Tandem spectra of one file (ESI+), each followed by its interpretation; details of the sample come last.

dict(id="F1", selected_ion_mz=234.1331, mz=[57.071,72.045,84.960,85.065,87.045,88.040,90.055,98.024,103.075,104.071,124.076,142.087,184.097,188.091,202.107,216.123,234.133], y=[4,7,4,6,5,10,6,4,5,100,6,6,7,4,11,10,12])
Main product ions: 216.123 C10H18NO4+, 202.107 C9H16NO4+, 184.097 C9H14NO3+, 104.071 C4H10NO2+, 88.040 C3H6NO2+, 72.045 C3H6NO+. [M+H]+ of C10H19NO5; best candidate, uncertain: Methyl pantothenate, COC(=O)CCNC(=O)C(O)C(C)(C)CO. Likely class: Carboxylic acids and derivatives. Estimated probability 0.63. Eluted at 57 s.
Structure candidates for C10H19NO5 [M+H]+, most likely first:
  Methyl pantothenate, COC(=O)CCNC(=O)C(O)C(C)(C)CO 0.63
  none of these 0.37

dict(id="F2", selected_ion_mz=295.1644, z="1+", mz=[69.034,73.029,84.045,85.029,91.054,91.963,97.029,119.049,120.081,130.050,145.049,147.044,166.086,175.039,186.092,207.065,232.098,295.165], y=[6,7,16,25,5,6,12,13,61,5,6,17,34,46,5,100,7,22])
Main product ions: 166.086 C9H12NO2+, 147.044 C9H7O2+, 120.081 C8H10N+, 119.049 C8H7O+, 85.029 C4H5O2+, 84.045 C4H6NO+. Composition C15H23N2O4+; not identified further. Estimated probability 1.00. Eluted at 56 s.

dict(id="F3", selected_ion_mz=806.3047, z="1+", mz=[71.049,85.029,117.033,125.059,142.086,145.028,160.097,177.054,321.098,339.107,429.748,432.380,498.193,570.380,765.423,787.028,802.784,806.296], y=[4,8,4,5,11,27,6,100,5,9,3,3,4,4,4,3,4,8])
Tentative composition C35H52NO20+. Estimated probability 0.77. Eluted at 58 s.

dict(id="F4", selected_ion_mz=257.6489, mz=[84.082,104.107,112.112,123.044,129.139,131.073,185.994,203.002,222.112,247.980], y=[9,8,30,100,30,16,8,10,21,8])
Not annotated. Eluted at 47 s.

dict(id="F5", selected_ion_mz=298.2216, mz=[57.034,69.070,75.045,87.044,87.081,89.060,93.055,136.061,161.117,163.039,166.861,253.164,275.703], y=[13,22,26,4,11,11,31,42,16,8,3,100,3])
Fragments: 253.164 C11H25O6+, 93.055 C3H9O3+. Tentative composition C13H32NO6+. Estimated probability 0.53. Eluted at 55 s.

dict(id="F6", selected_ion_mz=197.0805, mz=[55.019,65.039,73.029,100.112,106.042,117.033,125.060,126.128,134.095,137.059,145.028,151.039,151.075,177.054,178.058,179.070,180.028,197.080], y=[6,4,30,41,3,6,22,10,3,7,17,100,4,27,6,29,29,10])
Assigned ions: 151.039 C8H7O3+, 145.028 C9H5O2+, 125.060 C7H9O2+, 73.029 C3H5O2+. C10H13O4+; most likely C10H12O4 as [M+H]+. No structure assigned. Estimated probability 0.75. Eluted at 55 s.
Structure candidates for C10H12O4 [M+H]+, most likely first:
  beta-Hydroxypropiovanillone, COc1cc(C(=O)CCO)ccc1O 0.13
  5-(2-hydroxypropyl)-1,3-benzodioxol-4-ol, CC(O)Cc1ccc2c(c1O)OCO2 0.06
  6-(3-hydroxypropyl)-1,3-benzodioxol-4-ol, OCCCc1cc(O)c2c(c1)OCO2 0.03
  none of these 0.78

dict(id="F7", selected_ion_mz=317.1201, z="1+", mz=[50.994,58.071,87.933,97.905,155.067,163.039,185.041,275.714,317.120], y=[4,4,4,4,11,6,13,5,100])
Composition C12H22NaO8+; not identified further. A better scan would help confirm this. Eluted at 56 s.

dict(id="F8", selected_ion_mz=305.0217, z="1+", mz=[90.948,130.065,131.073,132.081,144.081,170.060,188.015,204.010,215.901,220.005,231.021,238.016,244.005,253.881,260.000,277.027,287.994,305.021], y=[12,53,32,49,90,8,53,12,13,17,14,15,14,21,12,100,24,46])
Likely iron adduct ion: FeC12H13N2O4+. Estimated probability 0.71. Eluted at 47 s.

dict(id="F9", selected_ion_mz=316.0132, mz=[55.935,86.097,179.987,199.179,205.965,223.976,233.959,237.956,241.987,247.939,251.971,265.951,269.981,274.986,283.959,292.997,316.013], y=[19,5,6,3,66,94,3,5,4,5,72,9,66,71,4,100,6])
Likely inorganic or metal-containing ion. Estimated probability 0.80. Eluted at 59 s.

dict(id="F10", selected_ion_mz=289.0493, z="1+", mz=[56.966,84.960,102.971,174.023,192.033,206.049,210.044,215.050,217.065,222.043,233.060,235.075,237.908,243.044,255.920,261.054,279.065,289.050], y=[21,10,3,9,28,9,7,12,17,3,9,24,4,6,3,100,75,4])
Mass differences fit CO to 261.054, C2H2O3 to 215.050. Eluted at 46 s.

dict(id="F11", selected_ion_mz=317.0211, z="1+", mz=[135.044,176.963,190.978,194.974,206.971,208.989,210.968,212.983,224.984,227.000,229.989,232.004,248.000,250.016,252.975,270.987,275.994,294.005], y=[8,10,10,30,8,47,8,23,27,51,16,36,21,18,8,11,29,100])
Likely iron adduct ion: FeC13H13N2O4+. Estimated probability 0.85. Eluted at 59 s.

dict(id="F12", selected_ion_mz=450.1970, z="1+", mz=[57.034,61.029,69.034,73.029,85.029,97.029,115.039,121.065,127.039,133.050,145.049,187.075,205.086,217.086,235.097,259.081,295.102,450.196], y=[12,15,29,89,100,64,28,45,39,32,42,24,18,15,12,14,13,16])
Peaks explained: 121.065 C8H9O+, 97.029 C5H5O2+, 85.029 C4H5O2+, 73.029 C3H5O2+. Tentatively OCC1OC(OCCc2ccc(O)cc2)C(OC2OCC(O)C(O)C2O)C(O)C1O or a related isomer (C19H28O11, [M+NH4]+). Likely class: Organooxygen compounds. Estimated probability 0.52. Eluted at 48 s.
Structure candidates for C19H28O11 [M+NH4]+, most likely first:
  OCC1OC(OCCc2ccc(O)cc2)C(OC2OCC(O)C(O)C2O)C(O)C1O 0.29
  OCCc1ccc(OC2OC(COC3OCC(O)C(O)C3O)C(O)C(O)C2O)cc1 0.09
  Oc1ccc(CCOC2OC(COC3OCC(O)C(O)C3O)C(O)C(O)C2O)cc1 0.08
  Darendoside A, OCC1OC(OCCc2ccc(O)cc2)C(OC2OCC(O)(CO)C2O)C(O)C1O 0.03
  none of these 0.51

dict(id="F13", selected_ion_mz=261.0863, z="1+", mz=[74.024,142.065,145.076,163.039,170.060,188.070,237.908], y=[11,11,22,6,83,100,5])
Fragments: 188.070 C11H10NO2+, 170.060 C11H8NO+, 145.076 C9H9N2+, 142.065 C10H8N+. Likely O=C(O)C1Cc2c([nH]c3ccccc23)C(C(=O)O)N1 (C13H12N2O4, [M+H]+). Estimated probability 0.73. Eluted at 58 s.
Structure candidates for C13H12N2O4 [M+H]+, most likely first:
  O=C(O)C1Cc2c([nH]c3ccccc23)C(C(=O)O)N1 0.73
  none of these 0.27

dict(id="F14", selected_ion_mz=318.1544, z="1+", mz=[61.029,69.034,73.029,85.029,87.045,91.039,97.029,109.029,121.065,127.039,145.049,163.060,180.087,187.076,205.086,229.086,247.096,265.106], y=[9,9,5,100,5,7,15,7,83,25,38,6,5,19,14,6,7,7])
Fragments: 187.076 C12H11O2+, 145.049 C6H9O4+, 127.039 C6H7O3+, 121.065 C8H9O+, 97.029 C5H5O2+, 85.029 C4H5O2+. Tentatively Salidroside, OCC1OC(OCCc2ccc(O)cc2)C(O)C(O)C1O or a related isomer (C14H20O7, [M+NH4]+). Likely class: Organooxygen compounds. Estimated probability 0.69. Eluted at 46 s.
Structure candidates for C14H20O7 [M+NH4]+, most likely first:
  Salidroside, OCC1OC(OCCc2ccc(O)cc2)C(O)C(O)C1O 0.69
  OCCc1ccc(OC2OC(CO)C(O)C(O)C2O)cc1 0.09
  none of these 0.22

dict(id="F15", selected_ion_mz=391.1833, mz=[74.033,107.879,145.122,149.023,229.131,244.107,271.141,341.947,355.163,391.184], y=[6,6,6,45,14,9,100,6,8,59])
Peaks explained: 229.131 C12H18N2NaO+, 149.023 C8H5O3+. C18H28N2NaO6+; most likely C18H28N2O6 as [M+Na]+. No structure assigned. Estimated probability 0.74. Eluted at 50 s.

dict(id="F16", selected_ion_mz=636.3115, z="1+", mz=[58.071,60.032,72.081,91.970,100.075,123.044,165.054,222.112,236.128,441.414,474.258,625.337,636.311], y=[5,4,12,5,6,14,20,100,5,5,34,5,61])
Main product ions: 165.054 C9H9O3+, 123.044 C7H7O2+, 72.081 C4H10N+. Composition C31H46N3O11+; not identified further. Eluted at 57 s.

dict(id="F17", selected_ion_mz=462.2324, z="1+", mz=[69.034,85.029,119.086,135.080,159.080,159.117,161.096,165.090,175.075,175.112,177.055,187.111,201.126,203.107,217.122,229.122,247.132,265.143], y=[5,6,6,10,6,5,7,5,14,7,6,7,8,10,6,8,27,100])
C21H36NO10+; most likely C21H32O10 as [M+NH4]+. No structure assigned. Eluted at 51 s.

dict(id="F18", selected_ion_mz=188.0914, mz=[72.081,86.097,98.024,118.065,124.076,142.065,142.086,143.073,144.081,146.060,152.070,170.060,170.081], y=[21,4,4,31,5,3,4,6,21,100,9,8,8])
Tentative composition C8H14NO4+. A better scan would help confirm this. Some main peaks are unassigned, so the spectrum may be mixed. Eluted at 50 s.

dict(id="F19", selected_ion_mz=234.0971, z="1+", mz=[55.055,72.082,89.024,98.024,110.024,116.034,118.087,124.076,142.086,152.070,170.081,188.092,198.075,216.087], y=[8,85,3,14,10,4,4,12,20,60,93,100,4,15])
Fragments: 188.092 C8H14NO4+, 170.081 C8H12NO3+. [M+H]+ of C9H15NO6; best candidate, uncertain: CC(C)C(NC(=O)C(O)CC(=O)O)C(=O)O. Likely class: Carboxylic acids and derivatives. Estimated probability 0.56. Eluted at 49 s.
Structure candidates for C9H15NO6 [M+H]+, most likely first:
  CC(C)C(NC(=O)C(O)CC(=O)O)C(=O)O 0.56
  CC(C)C(NC(=O)CC(O)C(=O)O)C(=O)O 0.15
  none of these 0.29

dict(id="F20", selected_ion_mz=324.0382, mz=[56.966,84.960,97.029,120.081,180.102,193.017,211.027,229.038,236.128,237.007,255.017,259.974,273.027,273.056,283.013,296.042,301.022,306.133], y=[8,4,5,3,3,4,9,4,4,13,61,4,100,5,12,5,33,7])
Likely metal adduct ion. Estimated probability 0.57. Eluted at 58 s.

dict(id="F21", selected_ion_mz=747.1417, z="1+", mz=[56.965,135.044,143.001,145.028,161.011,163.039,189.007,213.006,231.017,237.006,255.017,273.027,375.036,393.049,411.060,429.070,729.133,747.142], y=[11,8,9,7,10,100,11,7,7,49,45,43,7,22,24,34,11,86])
Ranked ion formulas (unconfirmed): C41H28N2NaO9S+, score 0.19. Mass differences fit H2O to 729.133. Eluted at 55 s.

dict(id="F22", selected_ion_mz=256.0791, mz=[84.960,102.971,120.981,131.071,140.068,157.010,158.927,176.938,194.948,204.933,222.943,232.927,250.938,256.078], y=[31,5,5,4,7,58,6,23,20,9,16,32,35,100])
C9H15NNaO6+; most likely C9H15NO6 as [M+Na]+. No structure assigned. Eluted at 50 s.

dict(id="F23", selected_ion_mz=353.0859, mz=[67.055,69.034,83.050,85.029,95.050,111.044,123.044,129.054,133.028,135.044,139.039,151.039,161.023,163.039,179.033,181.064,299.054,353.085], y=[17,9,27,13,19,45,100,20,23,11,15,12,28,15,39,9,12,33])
Fragments: 179.033 C9H7O4+, 161.023 C9H5O3+, 129.054 C6H9O3+, 123.044 C7H7O2+, 111.044 C6H7O2+, 83.050 C5H7O+. C16H17O9+; most likely C16H16O9 as [M+H]+. No structure assigned. Estimated probability 0.85. Eluted at 54 s.
Structure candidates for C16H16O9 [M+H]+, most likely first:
  Chlorogenoquinone (Not validated), O=C(C=CC1=CC(=O)C(=O)C=C1)OC1CC(O)(C(=O)O)CC(O)C1O 0.30
  none of these 0.70

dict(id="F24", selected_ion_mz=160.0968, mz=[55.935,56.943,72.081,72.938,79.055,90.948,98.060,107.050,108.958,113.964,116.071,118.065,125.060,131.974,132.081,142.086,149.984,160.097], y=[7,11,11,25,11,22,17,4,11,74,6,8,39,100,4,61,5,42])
Tentative composition C7H14NO3+. Some main peaks are unassigned, so the spectrum may be mixed. Eluted at 48 s.

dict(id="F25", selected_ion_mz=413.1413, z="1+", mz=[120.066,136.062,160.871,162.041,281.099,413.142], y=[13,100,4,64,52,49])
Likely N6-Threonylcarbamoyladenosine, CC(O)C(NC(=O)Nc1ncnc2c1ncn2C1OC(CO)C(O)C1O)C(=O)O (C15H20N6O8, [M+H]+). Likely class: Purine nucleosides. Estimated probability 0.76. Eluted at 48 s.
Structure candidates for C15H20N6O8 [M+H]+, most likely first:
  N6-Threonylcarbamoyladenosine, CC(O)C(NC(=O)Nc1ncnc2c1ncn2C1OC(CO)C(O)C1O)C(=O)O 0.76
  none of these 0.24

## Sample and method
Source: Solanum tuberosum
Acquired on: Orbitrap
Study design: Potato tubers of several cultivars, mock-inoculated or inoculated with the fungus Colletotrichum coccodes, were profiled by untargeted LC-HRMS/MS. The study looks for constitutive and induced resistance-related metabolites linked to quantitative resistance to black dot.
Extract: methanol with 1% acetic acid
Material: tuber skin (periderm)
MassIVE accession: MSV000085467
